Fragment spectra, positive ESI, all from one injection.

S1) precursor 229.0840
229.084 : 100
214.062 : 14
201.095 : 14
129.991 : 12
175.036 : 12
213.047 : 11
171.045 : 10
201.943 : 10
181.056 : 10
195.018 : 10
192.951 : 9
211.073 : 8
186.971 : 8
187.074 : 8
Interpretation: Likely formula C14H12O3 ([M+H]+, ion C14H13O3+). It comes off at 8.9 min.

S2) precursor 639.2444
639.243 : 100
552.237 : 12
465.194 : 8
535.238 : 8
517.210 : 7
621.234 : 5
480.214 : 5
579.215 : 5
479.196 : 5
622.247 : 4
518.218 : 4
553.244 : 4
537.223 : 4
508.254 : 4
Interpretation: Likely formula C35H34N4O8 ([M+H]+, ion C35H35N4O8+). Likely class: Tetrapyrroles and derivatives. This scan alone may not settle the call. It comes off at 8.5 min.
Assigned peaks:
  639.243 = C35H35N4O8+ (precursor)
  621.234 = C35H33N4O7+ (H2O lost)
  579.215 = C33H31N4O6+ (C2H4O2 lost)
  553.244 = C32H33N4O5+ (C3H2O3 lost)
  552.237 = C34H34NO6+ (CHN3O2 lost)
  518.218 = C30H32NO7+
  517.210 = C33H29N2O4+
  508.254 = C32H34N3O3+

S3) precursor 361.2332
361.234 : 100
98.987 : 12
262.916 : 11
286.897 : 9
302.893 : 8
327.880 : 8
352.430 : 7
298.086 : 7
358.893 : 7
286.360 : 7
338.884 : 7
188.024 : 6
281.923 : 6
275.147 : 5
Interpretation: Ion formula probably C20H34NaO4+. Another ion of the same compound would help confirm this. It comes off at 7.8 min.

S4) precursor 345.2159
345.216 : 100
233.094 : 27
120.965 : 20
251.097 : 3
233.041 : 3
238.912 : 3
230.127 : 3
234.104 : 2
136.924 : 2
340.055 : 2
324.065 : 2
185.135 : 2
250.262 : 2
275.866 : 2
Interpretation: Ion formula probably C16H35NaO4P+. This scan alone may not settle the call. It comes off at 7.7 min.

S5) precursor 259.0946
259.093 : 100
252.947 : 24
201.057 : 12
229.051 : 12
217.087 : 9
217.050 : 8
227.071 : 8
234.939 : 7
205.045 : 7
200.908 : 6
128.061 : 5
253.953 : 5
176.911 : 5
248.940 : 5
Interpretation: Ion formula C15H15O4+; adduct and structure open. This scan alone may not settle the call. It comes off at 8.5 min.

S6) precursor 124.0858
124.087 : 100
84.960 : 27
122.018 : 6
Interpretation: Ion formula C6H10N3+; adduct and structure open. This scan alone may not settle the call. It comes off at 8.7 min.

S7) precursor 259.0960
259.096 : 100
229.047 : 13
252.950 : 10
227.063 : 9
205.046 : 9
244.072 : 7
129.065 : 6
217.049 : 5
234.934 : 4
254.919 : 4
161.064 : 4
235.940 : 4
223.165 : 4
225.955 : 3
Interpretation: Ion formula probably C15H15O4+. It comes off at 8.0 min.

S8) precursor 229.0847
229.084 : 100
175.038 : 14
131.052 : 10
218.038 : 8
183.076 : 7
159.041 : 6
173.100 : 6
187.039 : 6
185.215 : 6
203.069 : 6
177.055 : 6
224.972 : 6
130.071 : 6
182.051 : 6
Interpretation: Ion formula C14H13O3+; adduct and structure open. It comes off at 8.4 min.

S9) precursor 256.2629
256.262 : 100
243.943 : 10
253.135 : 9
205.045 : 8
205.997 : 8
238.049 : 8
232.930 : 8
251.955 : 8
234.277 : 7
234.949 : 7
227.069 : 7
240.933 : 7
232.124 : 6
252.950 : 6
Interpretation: Ion formula probably C16H34NO+. This scan alone may not settle the call. It comes off at 9.1 min.

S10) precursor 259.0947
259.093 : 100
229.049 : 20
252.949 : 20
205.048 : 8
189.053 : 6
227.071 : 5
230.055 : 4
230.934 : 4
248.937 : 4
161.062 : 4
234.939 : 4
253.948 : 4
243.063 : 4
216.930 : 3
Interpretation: Ion formula probably C15H15O4+. It comes off at 8.0 min.

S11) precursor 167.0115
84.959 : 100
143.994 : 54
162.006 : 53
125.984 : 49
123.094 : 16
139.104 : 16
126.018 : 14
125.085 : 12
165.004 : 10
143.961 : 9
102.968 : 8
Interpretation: Likely inorganic or metal-containing ion. It comes off at 9.1 min.

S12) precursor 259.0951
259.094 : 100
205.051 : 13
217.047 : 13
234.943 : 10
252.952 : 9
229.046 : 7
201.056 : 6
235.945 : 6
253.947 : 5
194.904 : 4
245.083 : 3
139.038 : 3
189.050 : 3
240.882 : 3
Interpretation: Likely formula C15H14O4 ([M+H]+, ion C15H15O4+). It comes off at 9.0 min.

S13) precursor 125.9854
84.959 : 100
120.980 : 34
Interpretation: Probably not a sample metabolite as such: calcium adduct ion, CaC3H4NO2+. This scan alone may not settle the call. It comes off at 8.1 min.

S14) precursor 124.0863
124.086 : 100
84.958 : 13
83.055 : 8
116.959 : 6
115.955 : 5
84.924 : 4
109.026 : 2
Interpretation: Ion formula C6H10N3+; adduct and structure open. This scan alone may not settle the call. It comes off at 9.2 min.

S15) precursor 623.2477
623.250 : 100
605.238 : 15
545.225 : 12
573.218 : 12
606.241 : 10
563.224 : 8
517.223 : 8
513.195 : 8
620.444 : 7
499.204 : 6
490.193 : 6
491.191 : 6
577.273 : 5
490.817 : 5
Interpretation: Ion formula probably C35H35N4O7+. It comes off at 8.3 min.
Assigned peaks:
  623.250 = C35H35N4O7+ (precursor)
  605.238 = C35H33N4O6+ (H2O lost)
  563.224 = C33H31N4O5+ (C2H4O2 lost)
  545.225 = C31H33N2O7+ (C4H2N2 lost)
  513.195 = C30H29N2O6+

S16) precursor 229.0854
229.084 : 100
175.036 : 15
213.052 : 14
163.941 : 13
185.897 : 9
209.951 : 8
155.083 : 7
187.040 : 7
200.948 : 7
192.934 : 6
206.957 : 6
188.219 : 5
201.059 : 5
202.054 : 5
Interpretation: Ion formula C14H13O3+; adduct and structure open. It comes off at 8.4 min.

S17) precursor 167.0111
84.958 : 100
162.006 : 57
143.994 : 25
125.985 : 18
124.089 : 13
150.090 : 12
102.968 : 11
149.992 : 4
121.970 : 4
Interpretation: Likely inorganic or metal-containing ion. It comes off at 8.0 min.

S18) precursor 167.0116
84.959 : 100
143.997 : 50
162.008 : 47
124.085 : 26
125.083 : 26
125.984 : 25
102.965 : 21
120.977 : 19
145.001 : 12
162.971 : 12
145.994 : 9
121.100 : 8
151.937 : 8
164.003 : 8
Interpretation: Probably not a sample metabolite as such: calcium adduct ion, CaC5H7N2O2+. It comes off at 9.1 min.

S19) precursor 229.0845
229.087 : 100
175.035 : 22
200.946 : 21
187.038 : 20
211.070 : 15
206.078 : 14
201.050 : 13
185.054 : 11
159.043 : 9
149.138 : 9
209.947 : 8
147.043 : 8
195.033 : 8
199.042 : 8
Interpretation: Precursor loses C3H6 to 187.038. Formula: undetermined. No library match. It comes off at 9.0 min.

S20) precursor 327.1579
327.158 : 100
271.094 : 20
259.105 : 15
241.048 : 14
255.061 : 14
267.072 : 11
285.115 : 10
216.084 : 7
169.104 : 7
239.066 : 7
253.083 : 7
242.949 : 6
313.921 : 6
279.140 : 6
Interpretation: Ion formula probably C20H23O4+. It comes off at 8.0 min.

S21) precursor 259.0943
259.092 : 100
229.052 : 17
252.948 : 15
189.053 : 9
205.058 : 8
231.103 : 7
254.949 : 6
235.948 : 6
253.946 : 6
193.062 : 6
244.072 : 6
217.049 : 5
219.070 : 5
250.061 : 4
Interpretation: Ion formula C15H15O4+; adduct and structure open. This scan alone may not settle the call. It comes off at 9.1 min.

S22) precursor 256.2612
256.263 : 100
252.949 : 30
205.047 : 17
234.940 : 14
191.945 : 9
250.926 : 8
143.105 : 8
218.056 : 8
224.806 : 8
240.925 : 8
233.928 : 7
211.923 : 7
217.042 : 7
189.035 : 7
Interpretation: Ion formula probably C16H34NO+. This scan alone may not settle the call. It comes off at 9.1 min.

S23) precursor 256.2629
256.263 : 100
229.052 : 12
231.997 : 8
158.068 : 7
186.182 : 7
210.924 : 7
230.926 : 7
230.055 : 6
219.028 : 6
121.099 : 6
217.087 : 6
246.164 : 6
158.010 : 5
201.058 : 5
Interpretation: Ion formula probably C16H34NO+. This scan alone may not settle the call. It comes off at 9.1 min.

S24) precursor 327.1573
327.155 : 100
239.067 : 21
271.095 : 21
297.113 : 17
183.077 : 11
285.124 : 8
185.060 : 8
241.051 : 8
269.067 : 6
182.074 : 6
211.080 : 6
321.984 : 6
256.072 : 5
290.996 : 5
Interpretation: Ion formula probably C20H23O4+. It comes off at 8.0 min.

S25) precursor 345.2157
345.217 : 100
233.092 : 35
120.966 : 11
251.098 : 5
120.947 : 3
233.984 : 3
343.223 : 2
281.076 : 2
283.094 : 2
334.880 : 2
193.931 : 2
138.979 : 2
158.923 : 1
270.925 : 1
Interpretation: Ion formula probably C16H35NaO4P+. This scan alone may not settle the call. It comes off at 7.7 min.

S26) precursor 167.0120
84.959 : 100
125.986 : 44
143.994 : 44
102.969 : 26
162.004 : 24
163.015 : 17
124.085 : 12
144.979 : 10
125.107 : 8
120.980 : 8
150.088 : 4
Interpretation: Likely inorganic or metal-containing ion. It comes off at 9.1 min.

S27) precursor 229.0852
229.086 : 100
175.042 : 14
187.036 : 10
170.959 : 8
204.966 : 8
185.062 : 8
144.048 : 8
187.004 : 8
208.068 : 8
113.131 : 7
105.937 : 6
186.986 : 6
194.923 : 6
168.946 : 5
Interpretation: Ion formula C14H13O3+; adduct and structure open. This scan alone may not settle the call. It comes off at 8.9 min.

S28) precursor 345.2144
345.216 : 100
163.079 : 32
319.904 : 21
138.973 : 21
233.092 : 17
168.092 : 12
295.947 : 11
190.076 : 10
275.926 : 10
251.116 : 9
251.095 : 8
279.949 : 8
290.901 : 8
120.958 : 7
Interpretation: Ion formula probably C16H35NaO4P+. This scan alone may not settle the call. It comes off at 7.7 min.

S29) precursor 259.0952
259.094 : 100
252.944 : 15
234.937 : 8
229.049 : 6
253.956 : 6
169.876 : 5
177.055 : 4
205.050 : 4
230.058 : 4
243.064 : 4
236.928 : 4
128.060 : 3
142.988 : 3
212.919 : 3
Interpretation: Ion formula probably C15H15O4+. It comes off at 8.6 min.

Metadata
Organism or sample type: Citrus sinensis
Acquired on: maXis 4G
Preparation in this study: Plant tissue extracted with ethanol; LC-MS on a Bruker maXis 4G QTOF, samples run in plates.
Hlb disease rating: 5
Material: Budwood
Strain: Valencia
Genotype: rootstock: Swingle
Dataset: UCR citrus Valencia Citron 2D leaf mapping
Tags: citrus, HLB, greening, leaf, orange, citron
